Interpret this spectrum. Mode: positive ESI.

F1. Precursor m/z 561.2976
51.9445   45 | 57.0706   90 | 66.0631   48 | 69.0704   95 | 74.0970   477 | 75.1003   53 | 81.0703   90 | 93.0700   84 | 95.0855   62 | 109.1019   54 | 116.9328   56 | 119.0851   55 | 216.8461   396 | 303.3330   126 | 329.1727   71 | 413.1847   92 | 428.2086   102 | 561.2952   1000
Small ions: 109.1019 C8H13+, 95.0855 C7H11+, 93.0700 C7H9+, 81.0703 C6H9+, 74.0970 C4H12N+, 69.0704 C5H9+. Retention 634 s.

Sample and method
Source given for the study: environmental samples
Mass spectrometer: Q Exactive HF
Preparation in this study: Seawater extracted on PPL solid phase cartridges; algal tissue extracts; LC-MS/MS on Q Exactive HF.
Material: seawater dissolved organic matter
Water position: Benthos
Setting: kelp forest site 2
Extract: PPL solid phase extraction
Title: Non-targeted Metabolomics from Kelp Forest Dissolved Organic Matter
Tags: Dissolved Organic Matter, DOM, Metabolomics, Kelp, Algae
